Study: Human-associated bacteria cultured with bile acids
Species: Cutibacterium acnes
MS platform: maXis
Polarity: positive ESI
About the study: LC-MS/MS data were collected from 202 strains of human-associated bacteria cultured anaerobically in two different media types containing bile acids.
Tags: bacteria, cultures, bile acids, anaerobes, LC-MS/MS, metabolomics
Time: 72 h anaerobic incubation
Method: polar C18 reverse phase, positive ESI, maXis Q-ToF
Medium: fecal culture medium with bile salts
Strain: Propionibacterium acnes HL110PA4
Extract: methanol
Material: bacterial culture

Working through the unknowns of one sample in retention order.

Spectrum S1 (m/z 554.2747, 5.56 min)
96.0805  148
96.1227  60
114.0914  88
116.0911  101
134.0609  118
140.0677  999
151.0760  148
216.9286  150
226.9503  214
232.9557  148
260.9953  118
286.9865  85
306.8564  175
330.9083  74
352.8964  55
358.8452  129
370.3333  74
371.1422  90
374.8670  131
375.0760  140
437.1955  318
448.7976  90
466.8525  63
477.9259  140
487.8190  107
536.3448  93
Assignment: By mass alone: 151.0760 C9H11O2+, 114.0914 C6H12NO+, 96.0805 C6H10N+.

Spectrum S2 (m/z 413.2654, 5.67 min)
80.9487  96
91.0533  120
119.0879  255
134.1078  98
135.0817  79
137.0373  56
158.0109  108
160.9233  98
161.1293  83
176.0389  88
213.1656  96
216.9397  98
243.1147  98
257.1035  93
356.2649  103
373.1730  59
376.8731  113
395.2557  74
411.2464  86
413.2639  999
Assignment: Best ion formula, uncertain: C24H38NaO4+. This scan alone may not settle the call.

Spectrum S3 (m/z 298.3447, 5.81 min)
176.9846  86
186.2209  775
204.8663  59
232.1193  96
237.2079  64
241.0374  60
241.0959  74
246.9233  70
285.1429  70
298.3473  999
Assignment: Composition C20H44N+; not identified further. This scan alone may not settle the call. Confidence 0.94.
Peaks: 186.2209 C12H28N+ (loss of C8H16); 298.3473 C20H44N+ precursor

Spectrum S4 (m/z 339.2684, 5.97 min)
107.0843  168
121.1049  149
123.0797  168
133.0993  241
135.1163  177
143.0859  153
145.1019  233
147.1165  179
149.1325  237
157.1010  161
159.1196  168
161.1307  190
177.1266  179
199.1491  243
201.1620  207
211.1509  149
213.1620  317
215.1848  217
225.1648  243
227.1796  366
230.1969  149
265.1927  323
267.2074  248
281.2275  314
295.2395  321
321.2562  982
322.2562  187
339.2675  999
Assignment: Best ion formula, uncertain: C24H35O+.

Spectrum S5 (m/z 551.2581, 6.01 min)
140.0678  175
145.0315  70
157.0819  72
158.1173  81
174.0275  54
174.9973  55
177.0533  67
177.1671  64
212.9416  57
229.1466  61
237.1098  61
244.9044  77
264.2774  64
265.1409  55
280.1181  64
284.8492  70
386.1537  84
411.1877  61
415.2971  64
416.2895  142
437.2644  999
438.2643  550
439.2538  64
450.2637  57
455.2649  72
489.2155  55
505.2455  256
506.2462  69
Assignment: Best ion formula, uncertain: C30H40NaO8+. This scan alone may not settle the call.

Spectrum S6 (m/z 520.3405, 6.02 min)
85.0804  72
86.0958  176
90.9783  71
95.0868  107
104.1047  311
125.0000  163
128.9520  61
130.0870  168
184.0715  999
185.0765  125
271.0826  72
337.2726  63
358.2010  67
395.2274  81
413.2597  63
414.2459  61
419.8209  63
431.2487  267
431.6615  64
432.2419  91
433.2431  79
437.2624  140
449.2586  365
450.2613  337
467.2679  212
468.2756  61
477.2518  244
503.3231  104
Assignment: Composition C26H51NO7P+; not identified further. This scan alone may not settle the call.

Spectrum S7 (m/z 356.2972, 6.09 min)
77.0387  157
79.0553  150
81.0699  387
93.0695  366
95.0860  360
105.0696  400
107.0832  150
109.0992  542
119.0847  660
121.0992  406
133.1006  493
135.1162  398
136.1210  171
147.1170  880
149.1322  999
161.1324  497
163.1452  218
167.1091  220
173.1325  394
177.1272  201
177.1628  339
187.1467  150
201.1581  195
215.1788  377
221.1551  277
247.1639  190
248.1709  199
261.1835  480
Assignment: Best ion formula, uncertain: C24H38NO+. This scan alone may not settle the call. Confidence 0.78.
Peaks: 77.0387 C6H5+; 81.0699 C6H9+; 93.0695 C7H9+; 95.0860 C7H11+; 105.0696 C8H9+; 119.0847 C9H11+; 133.1006 C10H13+; 135.1162 C10H15+; 147.1170 C11H15+; 149.1322 C11H17+; 161.1324 C12H17+ (loss of C12H21NO); 173.1325 C13H17+ (loss of C11H21NO); 177.1272 C12H17O+ (loss of C12H21N); 177.1628 C13H21+ (loss of C11H17NO); 215.1788 C16H23+ (loss of C8H15NO)

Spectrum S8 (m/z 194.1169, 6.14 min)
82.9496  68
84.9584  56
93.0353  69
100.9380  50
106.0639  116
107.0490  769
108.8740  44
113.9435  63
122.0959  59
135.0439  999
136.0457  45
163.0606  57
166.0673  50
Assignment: Composition C11H16NO2+; not identified further. This scan alone may not settle the call. Confidence 0.97.
Peaks: 107.0490 C7H7O+ (loss of C4H9NO); 122.0959 C8H12N+ (loss of C3H4O2); 135.0439 C8H7O2+ (loss of C3H9N)
